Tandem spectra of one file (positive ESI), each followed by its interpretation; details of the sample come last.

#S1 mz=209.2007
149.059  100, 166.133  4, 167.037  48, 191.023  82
Ion formula C13H25N2+; adduct and structure open. This scan alone may not settle the call. Some main peaks are unassigned, so the spectrum may be mixed. RT 1520 s.

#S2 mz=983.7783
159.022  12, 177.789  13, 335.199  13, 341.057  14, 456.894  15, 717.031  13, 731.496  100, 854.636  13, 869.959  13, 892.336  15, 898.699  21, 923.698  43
Tentative composition C63H103N2O6+. Another ion of the same compound would help confirm this. RT 1562 s.
Assigned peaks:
- 335.199 C23H27O2+
- 731.496 C45H67N2O6+
- 923.698 C60H93NO6+•

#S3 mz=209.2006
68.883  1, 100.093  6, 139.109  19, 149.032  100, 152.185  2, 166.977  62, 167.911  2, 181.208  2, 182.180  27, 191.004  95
Ion formula C13H25N2+; adduct and structure open. This scan alone may not settle the call. Some main peaks are unassigned, so the spectrum may be mixed. RT 1567 s.

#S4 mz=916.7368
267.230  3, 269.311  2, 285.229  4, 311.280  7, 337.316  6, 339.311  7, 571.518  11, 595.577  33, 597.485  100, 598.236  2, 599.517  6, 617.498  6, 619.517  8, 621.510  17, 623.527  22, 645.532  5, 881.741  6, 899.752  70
Ion formula C59H98NO6+; adduct and structure open. RT 1549 s.

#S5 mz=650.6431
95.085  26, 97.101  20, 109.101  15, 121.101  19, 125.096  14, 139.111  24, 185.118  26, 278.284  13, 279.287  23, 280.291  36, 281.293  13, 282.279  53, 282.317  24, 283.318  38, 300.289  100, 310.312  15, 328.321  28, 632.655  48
Tentative composition C42H84NO3+. RT 1518 s.
Assigned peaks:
- 95.085 C7H11+
- 97.101 C7H13+
- 109.101 C8H13+
- 121.101 C9H13+
- 125.096 C8H13O+
- 139.111 C9H15O+
- 185.118 C10H17O3+
- 278.284 C19H36N+
- 282.279 C18H36NO+
- 300.289 C18H38NO2+
- 328.321 C20H42NO2+

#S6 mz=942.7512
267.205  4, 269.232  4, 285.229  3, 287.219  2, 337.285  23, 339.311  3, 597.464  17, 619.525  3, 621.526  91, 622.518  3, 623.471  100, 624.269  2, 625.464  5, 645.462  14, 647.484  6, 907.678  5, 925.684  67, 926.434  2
Tentative composition C61H100NO6+. This scan alone may not settle the call. RT 1558 s.
Assigned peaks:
- 597.464 C42H61O2+
- 621.526 C42H69O3+
- 623.471 C43H61NO2+•

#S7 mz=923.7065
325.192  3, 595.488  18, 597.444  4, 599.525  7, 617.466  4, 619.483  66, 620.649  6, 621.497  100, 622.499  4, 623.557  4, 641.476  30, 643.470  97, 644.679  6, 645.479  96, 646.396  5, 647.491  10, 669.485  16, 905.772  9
Ion formula C59H96NaO6+; adduct and structure open. Class: Glycerolipids. Another ion of the same compound would help confirm this. RT 1573 s.
Assigned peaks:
- 599.525 C36H71O6+
- 617.466 C43H62NaO+
- 619.483 C43H64NaO+

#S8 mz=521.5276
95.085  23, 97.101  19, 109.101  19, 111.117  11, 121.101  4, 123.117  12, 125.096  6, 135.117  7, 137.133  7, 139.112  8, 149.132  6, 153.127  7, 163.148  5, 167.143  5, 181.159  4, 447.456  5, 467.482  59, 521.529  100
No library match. Tentative formulas, best first: C35H69O2+ (97% of fragment height). If C35H69O2+: fragment formulas: 467.482 C31H63O2+, 447.456 C31H59O+, 181.159 C12H21O+, 167.143 C11H19O+, 163.148 C12H19+, 153.127 C10H17O+, 149.132 C11H17+, 139.112 C9H15O+, 137.133 C10H17+, 135.117 C10H15+, 125.096 C8H13O+, 123.117 C9H15+, 121.101 C9H13+, 111.117 C8H15+, 109.101 C8H13+, 97.101 C7H13+, 95.085 C7H11+. RT 1529 s.

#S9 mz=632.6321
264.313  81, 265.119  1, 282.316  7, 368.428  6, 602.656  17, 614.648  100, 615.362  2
Ion formula C42H82NO2+; adduct and structure open. This scan alone may not settle the call. Some main peaks are unassigned, so the spectrum may be mixed. RT 1513 s.

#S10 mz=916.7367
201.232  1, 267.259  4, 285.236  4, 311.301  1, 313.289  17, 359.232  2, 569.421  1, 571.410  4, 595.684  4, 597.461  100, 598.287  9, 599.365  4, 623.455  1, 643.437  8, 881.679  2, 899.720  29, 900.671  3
Tentative composition C59H98NO6+. RT 1560 s.

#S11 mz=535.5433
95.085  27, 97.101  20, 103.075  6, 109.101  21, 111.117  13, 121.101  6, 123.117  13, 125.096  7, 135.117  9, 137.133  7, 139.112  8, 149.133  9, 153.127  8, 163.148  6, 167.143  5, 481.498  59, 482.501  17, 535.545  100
Tentative composition C36H71O2+. This scan alone may not settle the call. RT 1550 s.
Structure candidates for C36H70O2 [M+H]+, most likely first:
- 0.04 octadecyl octadec-10-enoate, CCCCCCCC=CCCCCCCCCC(=O)OCCCCCCCCCCCCCCCCCC
- 0.03 tetradecyl (Z)-docos-13-enoate, CCCCCCCCC=CCCCCCCCCCCCC(=O)OCCCCCCCCCCCCCC
- 0.03 [(Z)-docos-13-enyl] tetradecanoate, CCCCCCCCC=CCCCCCCCCCCCCOC(=O)CCCCCCCCCCCCC
- 0.90 something else
Assigned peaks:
- 95.085 C7H11+
- 97.101 C7H13+
- 103.075 C5H11O2+
- 109.101 C8H13+
- 111.117 C8H15+
- 121.101 C9H13+
- 123.117 C9H15+
- 125.096 C8H13O+
- 135.117 C10H15+
- 137.133 C10H17+
- 139.112 C9H15O+
- 149.133 C11H17+
- 153.127 C10H17O+
- 163.148 C12H19+
- 167.143 C11H19O+
- 481.498 C32H65O2+ (C4H6 lost)
- 535.545 C36H71O2+ (precursor)

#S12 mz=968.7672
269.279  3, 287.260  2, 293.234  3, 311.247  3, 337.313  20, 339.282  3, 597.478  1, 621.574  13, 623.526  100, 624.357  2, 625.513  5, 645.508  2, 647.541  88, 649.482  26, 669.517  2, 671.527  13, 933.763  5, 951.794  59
Tentative composition C63H102NO6+. RT 1570 s.
Assigned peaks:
- 647.541 C44H71O3+
- 649.482 C42H65O5+
- 671.527 C45H69NO3+•

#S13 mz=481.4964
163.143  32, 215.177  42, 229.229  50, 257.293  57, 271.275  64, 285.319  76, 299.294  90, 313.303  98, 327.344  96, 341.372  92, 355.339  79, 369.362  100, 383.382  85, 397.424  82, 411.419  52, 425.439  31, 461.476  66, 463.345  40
Tentative composition C32H65O2+. This scan alone may not settle the call. Some main peaks are unassigned, so the spectrum may be mixed. RT 1556 s.

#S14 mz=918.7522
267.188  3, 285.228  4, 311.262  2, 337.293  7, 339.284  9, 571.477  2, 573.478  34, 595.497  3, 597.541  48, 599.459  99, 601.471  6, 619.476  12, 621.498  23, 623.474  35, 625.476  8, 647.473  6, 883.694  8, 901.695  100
Tentative composition C59H100NO6+. RT 1575 s.

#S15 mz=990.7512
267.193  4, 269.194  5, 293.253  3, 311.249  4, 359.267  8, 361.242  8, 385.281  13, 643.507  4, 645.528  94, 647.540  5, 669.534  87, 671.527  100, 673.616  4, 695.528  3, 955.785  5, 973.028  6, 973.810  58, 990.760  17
Ion formula C65H100NO6+; adduct and structure open. Class: Glycerolipids. This scan alone may not settle the call. RT 1537 s.
Assigned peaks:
- 645.528 C47H67N+•
- 647.540 C44H71O3+
- 669.534 C42H71NO5+•
- 671.527 C45H69NO3+•
- 990.760 C65H100NO6+ (precursor)

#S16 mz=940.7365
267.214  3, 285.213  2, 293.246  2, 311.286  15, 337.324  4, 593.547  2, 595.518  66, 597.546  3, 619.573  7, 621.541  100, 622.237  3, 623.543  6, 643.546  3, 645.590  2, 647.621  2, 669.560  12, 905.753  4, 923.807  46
Tentative composition C61H98NO6+. This scan alone may not settle the call. RT 1542 s.
Assigned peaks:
- 621.541 C46H69+
- 669.560 C47H73O2+

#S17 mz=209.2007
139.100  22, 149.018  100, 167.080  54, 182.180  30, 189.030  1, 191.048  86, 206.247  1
Ion formula C13H25N2+; adduct and structure open. This scan alone may not settle the call. Some main peaks are unassigned, so the spectrum may be mixed. RT 1554 s.

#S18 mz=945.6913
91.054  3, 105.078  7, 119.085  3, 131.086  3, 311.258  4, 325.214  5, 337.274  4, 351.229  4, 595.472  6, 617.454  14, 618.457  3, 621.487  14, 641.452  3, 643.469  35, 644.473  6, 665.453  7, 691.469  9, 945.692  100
Tentative composition C61H94NaO6+. RT 1538 s.
Assigned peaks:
- 91.054 C7H7+
- 119.085 C9H11+
- 131.086 C10H11+
- 311.258 C19H35O3+
- 325.214 C20H30NaO2+
- 337.274 C21H37O3+
- 351.229 C22H32NaO2+
- 641.452 C41H62NaO4+
- 643.469 C41H64NaO4+
- 945.692 C61H94NaO6+ (precursor)

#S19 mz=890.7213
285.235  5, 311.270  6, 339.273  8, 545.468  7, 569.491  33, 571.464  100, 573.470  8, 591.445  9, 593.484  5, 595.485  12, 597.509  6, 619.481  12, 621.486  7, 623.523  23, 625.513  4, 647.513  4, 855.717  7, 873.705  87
Ion formula C57H96NO6+; adduct and structure open. RT 1543 s.

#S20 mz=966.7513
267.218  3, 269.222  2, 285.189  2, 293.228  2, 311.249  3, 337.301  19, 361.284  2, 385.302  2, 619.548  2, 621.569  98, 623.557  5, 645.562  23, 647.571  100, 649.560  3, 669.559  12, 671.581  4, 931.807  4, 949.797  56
Tentative composition C63H100NO6+. RT 1547 s.

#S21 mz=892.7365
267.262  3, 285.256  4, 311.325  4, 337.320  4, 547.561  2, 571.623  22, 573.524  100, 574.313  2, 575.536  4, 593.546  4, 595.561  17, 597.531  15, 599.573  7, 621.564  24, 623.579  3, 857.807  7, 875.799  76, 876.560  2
Tentative composition C57H98NO6+. RT 1564 s.

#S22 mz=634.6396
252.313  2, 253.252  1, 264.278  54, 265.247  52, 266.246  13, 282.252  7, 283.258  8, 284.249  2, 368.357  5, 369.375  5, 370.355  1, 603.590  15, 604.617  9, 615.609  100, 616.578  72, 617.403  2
Tentative composition C42H82NO2+. The selected precursor is its M+2 isotope peak. RT 1515 s.

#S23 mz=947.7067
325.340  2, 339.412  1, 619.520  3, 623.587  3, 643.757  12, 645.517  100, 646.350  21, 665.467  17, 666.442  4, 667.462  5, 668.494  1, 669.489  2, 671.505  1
Tentative composition C61H96NaO6+. This scan alone may not settle the call. RT 1562 s.

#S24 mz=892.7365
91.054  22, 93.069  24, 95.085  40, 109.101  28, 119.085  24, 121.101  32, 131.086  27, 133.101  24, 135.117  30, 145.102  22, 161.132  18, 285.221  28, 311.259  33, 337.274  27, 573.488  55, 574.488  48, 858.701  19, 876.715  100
Ion formula C57H98NO6+; adduct and structure open. Class: Glycerolipids. RT 1563 s.
Assigned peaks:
- 91.054 C7H7+
- 93.069 C7H9+
- 95.085 C7H11+
- 109.101 C8H13+
- 119.085 C9H11+
- 121.101 C9H13+
- 131.086 C10H11+
- 133.101 C10H13+
- 135.117 C10H15+
- 145.102 C11H13+
- 161.132 C12H17+
- 285.221 C20H29O+
- 311.259 C19H35O3+
- 337.274 C21H37O3+
- 573.488 C37H65O4+

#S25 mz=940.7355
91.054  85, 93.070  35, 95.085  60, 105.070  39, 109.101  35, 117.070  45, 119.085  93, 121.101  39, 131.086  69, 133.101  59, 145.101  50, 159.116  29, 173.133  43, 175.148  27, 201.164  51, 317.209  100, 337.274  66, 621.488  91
Tentative composition C61H98NO6+. Class: Glycerolipids. This scan alone may not settle the call. RT 1528 s.
Assigned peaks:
- 91.054 C7H7+
- 93.070 C7H9+
- 95.085 C7H11+
- 105.070 C8H9+
- 109.101 C8H13+
- 117.070 C9H9+
- 119.085 C9H11+
- 121.101 C9H13+
- 131.086 C10H11+
- 133.101 C10H13+
- 145.101 C11H13+
- 159.116 C12H15+
- 173.133 C13H17+
- 175.148 C13H19+
- 201.164 C15H21+
- 337.274 C21H37O3+
- 621.488 C41H65O4+

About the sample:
Sample origin: Homo sapiens
Study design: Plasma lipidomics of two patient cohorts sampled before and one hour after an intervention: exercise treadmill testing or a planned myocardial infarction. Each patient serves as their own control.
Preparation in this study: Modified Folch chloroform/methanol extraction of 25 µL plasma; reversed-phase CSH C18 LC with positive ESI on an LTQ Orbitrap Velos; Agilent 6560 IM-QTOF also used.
Run details: extract: modified Folch chloroform/methanol; material: plasma; method: LC-MS positive mode, Orbitrap Velos, CSH column
Project: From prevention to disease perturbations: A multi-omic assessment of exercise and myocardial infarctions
